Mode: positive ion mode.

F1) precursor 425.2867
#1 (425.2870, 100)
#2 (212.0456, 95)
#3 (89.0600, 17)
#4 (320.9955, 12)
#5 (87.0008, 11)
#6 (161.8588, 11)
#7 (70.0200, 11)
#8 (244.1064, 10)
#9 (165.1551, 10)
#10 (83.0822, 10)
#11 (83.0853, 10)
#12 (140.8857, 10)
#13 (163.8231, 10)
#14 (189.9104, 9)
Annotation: Small ions: 89.0600 C4H9O2+, 83.0853 C6H11+. Formula: undetermined. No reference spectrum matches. Retention time: 0.2 min. CE 30.

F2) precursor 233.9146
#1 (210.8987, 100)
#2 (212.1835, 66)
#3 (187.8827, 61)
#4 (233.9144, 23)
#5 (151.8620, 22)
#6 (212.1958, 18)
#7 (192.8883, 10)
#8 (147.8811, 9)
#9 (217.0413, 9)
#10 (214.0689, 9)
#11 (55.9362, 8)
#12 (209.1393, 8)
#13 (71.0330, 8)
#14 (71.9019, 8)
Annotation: Likely inorganic or metal-containing ion. A better scan would help confirm this. Confidence 0.78. Retention time: 0.3 min. CE 30.

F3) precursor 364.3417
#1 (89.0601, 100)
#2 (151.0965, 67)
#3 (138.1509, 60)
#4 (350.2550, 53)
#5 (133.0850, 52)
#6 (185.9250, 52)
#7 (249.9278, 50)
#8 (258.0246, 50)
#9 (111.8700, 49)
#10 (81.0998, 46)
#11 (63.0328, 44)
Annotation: Tentative composition C20H46NO4+. Much of the strong signal is not assigned to this ion. Retention time: 0.3 min. CE 30.

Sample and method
Instrument: Thermo Q Exactive HF-X Orbitrap
Method: reversed phase C30, polarity switching
Run type: pooled QC
Run details: chromatography: Reversed phase; Thermo Accucore C30 (150 x 2.1 mm, 2.6 µm); sample source: Plasma VLDL Fraction; material: Blood (plasma)
Data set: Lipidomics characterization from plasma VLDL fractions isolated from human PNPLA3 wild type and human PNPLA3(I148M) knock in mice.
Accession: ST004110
